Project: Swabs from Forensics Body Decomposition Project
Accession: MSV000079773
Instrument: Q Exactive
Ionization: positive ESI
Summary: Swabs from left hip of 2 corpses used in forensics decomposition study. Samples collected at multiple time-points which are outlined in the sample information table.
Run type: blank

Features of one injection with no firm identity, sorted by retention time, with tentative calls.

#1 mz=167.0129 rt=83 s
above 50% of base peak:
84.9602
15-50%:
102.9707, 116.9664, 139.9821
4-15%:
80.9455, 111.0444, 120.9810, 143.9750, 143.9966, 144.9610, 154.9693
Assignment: Reads as inorganic or metal-containing ion. Estimated probability 0.80.

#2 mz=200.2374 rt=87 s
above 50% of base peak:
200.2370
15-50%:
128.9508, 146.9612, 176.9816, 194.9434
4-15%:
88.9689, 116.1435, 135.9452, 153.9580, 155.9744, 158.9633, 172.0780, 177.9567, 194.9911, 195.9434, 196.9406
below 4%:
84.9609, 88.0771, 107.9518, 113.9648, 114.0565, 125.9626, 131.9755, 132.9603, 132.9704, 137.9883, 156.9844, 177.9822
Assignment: Reads as inorganic or metal-containing ion. Estimated probability 0.80.

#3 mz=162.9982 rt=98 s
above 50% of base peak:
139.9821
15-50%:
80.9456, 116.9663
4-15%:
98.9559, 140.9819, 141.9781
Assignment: Reads as inorganic or metal-containing ion. Estimated probability 0.80.

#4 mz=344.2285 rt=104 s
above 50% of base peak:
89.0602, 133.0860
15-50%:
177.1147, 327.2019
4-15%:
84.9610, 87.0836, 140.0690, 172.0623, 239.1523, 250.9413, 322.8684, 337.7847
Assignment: Likely heptaethylene glycol, OCCOCCOCCOCCOCCOCCOCCO (C14H30O8, [M+NH4]+). Estimated probability 0.80.
Assigned peaks: 327.2019 C14H31O8+ (NH3 lost); 177.1147 C11H15NO+•; 133.0860 C6H13O3+ (piece *CCOCCOCCO); 89.0602 C4H9O2+ (piece *CCOCCO)
Chance of each structure for C14H30O8 [M+NH4]+: heptaethylene glycol, OCCOCCOCCOCCOCCOCCOCCO: 0.80; none of these: 0.20

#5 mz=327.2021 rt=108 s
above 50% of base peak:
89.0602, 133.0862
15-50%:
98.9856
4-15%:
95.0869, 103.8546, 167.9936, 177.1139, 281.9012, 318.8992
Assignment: Likely heptaethylene glycol, OCCOCCOCCOCCOCCOCCOCCO (C14H30O8, [M+H]+). Likely class: Organooxygen compounds. A better scan would help confirm this. Estimated probability 0.74.
Assigned peaks: 133.0862 C6H13O3+ (piece *CCOCCOCCO); 89.0602 C4H9O2+ (piece *CCOCCO)
Chance of each structure for C14H30O8 [M+H]+: heptaethylene glycol, OCCOCCOCCOCCOCCOCCOCCO: 0.74; none of these: 0.26

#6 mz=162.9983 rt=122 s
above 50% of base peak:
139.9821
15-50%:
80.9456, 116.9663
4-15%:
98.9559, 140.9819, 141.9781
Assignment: Reads as inorganic or metal-containing ion. Estimated probability 0.80.

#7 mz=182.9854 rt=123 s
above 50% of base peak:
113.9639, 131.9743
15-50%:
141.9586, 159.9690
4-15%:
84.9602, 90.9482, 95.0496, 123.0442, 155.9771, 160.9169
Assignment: Reads as inorganic or metal-containing ion. Estimated probability 0.80.

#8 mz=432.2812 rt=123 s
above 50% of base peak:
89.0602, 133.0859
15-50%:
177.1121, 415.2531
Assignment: Likely Nonaethylene glycol, OCCOCCOCCOCCOCCOCCOCCOCCOCCO (C18H38O10, [M+NH4]+). Estimated probability 0.87.
Assigned peaks: 415.2531 C18H39O10+ (NH3 lost); 177.1121 C8H17O4+ (piece *CCOCCOCCOCCO); 133.0859 C6H13O3+ (piece *CCOCCOCCO); 89.0602 C4H9O2+ (piece *CCOCCO)
Chance of each structure for C18H38O10 [M+NH4]+: Nonaethylene glycol, OCCOCCOCCOCCOCCOCCOCCOCCOCCO: 0.87; none of these: 0.13

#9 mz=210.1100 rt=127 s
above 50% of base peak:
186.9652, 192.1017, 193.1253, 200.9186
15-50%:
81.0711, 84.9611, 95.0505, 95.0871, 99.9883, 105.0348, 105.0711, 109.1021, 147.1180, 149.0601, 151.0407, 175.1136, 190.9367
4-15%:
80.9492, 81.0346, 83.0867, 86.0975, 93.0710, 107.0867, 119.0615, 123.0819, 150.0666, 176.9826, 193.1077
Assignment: Fragments with one fitting formula: 147.1180 C11H15+, 109.1021 C8H13+, 86.0975 C5H12N+, 83.0867 C6H11+.

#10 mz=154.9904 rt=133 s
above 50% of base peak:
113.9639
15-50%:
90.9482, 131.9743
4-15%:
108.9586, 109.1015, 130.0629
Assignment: Probably not a sample metabolite as such: iron adduct ion, FeC4H7N2O+. Estimated probability 0.92.

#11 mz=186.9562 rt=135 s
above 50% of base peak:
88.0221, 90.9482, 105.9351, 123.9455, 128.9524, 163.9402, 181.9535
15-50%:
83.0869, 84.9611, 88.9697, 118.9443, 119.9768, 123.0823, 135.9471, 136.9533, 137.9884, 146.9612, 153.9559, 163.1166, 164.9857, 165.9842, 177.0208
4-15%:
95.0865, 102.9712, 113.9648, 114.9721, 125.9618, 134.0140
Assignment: Reads as inorganic or metal-containing ion. Estimated probability 0.80.

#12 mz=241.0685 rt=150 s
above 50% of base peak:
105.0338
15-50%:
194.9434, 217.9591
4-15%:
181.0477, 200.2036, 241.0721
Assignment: Likely triacetin, CC(=O)OCC(COC(C)=O)OC(C)=O (C9H14O6, [M+Na]+). Estimated probability 0.71.
Assigned peaks: 181.0477 C7H10NaO4+ (C2H4O2 lost); 105.0338 C7H5O+
Chance of each structure for C9H14O6 [M+Na]+: triacetin, CC(=O)OCC(COC(C)=O)OC(C)=O: 0.71; 1,1-diacetyloxypropan-2-yl acetate, CC(=O)OC(C)C(OC(C)=O)OC(C)=O: 0.05; none of these: 0.24

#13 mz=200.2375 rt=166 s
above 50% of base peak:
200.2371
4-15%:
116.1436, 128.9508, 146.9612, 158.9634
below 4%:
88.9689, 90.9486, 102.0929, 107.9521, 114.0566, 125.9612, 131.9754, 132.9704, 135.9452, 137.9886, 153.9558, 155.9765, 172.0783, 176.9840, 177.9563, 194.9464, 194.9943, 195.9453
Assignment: Reads as inorganic or metal-containing ion. Estimated probability 0.80.

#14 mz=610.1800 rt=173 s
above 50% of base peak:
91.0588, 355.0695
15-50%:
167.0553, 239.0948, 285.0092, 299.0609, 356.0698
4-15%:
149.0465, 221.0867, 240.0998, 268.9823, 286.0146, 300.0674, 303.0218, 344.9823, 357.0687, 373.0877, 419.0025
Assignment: Reads as siloxane background ion. Estimated probability 0.95.

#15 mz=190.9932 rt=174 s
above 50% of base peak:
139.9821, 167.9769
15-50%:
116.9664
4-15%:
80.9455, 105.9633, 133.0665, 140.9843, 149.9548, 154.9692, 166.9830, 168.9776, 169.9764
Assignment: Reads as inorganic or metal-containing ion. Estimated probability 0.80.

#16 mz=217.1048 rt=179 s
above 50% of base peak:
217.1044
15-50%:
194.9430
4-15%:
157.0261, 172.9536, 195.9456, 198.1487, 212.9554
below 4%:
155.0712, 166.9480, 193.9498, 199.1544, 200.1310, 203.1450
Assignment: Reads as inorganic or metal-containing ion. Estimated probability 0.80.

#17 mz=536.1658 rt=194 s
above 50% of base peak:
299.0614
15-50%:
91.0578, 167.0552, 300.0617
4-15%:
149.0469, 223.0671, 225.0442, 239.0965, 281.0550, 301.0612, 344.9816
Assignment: Reads as siloxane background ion. Estimated probability 0.95.

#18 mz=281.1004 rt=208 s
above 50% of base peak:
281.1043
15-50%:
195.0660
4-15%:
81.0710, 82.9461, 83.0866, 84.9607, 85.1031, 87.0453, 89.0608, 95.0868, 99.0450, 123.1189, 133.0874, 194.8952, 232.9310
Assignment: Fragments with one fitting formula: 99.0450 C5H7O2+, 95.0868 C7H11+, 89.0608 C4H9O2+, 87.0453 C4H7O2+, 83.0866 C6H11+, 81.0710 C6H9+. Often a marker: 89.0608 (polyethylene glycol unit); isomers are possible. Ranked ion formulas (unconfirmed): C14H17O6+ (score 0.22, explains 55%).

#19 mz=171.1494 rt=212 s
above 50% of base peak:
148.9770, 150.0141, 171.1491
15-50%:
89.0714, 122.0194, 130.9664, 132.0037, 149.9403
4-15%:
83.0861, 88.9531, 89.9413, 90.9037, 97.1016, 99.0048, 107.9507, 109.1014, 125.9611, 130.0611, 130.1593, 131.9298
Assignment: Tentative composition C9H19N2O+. This spectrum alone may not be enough to confirm it. Some main peaks are unassigned, so the spectrum may be mixed.
